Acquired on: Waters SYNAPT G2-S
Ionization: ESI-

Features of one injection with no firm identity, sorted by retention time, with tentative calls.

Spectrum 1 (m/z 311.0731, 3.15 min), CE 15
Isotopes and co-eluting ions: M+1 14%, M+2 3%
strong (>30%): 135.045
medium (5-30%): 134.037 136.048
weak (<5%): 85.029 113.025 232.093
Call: No formula scored well. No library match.

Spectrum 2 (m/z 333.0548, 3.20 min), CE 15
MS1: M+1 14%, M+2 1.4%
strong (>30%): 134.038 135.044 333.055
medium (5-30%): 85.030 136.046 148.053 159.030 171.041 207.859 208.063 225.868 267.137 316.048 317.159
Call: No formula scored well. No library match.

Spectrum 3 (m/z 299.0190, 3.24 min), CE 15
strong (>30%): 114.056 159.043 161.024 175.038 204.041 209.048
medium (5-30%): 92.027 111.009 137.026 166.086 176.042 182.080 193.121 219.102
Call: No formula scored well. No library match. The spectrum may be mixed.

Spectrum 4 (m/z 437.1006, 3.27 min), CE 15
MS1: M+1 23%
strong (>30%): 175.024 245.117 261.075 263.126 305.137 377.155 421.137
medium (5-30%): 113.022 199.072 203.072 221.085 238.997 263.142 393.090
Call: No formula scored well. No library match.

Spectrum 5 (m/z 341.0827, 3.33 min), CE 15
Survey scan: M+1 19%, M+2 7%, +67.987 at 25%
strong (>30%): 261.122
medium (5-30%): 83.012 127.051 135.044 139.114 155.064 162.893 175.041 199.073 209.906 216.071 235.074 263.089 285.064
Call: No formula scored well. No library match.

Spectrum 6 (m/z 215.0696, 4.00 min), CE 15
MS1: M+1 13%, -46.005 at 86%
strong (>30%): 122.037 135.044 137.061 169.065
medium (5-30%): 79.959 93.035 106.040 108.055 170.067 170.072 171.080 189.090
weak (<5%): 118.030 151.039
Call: Tentative composition C13H11O3-. (p = 0.55).
Assigned peaks: m/z 171.080 C12H11O- (loss of CO2); m/z 169.065 C12H9O- (loss of CH2O2); m/z 151.039 C8H7O3- (loss of C5H4); m/z 135.044 C8H7O2- (loss of C5H4O); m/z 93.035 C6H5O-

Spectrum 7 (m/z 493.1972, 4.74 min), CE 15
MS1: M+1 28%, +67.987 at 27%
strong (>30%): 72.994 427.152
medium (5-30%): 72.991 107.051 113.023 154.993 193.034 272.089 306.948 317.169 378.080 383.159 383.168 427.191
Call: No formula scored well. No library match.

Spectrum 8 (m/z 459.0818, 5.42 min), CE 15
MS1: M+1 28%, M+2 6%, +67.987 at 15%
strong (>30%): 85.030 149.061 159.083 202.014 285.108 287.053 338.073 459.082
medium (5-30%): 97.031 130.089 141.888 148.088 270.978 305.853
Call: Formula candidates: C16H19N4O10S- 0.14. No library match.

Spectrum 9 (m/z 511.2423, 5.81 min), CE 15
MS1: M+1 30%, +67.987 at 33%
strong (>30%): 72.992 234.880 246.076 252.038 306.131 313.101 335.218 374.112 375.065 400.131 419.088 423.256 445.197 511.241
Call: No formula scored well. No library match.

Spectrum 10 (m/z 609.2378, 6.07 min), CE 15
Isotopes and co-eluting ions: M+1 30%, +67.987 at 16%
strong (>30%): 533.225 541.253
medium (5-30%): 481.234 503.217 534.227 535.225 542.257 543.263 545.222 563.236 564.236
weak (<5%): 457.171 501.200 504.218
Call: Precursor loses CH2O2 to 563.236, CH2O2 + H2O to 545.222. No formula scored well. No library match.

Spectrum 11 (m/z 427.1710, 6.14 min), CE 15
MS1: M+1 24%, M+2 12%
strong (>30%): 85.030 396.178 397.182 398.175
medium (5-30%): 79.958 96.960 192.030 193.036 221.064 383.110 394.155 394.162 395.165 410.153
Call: No formula scored well. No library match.

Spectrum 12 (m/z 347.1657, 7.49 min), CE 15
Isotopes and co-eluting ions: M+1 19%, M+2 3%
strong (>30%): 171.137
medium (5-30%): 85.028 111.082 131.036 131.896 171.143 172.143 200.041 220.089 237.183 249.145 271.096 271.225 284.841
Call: Ion formula C18H28NaO3S-; adduct and structure open. This ion alone may not settle the call. Some main peaks are unassigned, so the spectrum may be mixed.

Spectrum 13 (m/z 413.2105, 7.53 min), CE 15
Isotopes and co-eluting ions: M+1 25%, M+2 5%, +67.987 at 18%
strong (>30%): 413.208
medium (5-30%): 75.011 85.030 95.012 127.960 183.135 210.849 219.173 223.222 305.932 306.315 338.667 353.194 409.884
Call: No formula scored well. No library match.

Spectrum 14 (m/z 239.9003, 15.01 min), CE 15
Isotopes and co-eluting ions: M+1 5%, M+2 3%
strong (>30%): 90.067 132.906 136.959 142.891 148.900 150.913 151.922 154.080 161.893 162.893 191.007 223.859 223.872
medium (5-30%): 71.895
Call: Likely inorganic or metal-containing ion. This scan alone may not settle the call. (p = 0.78)
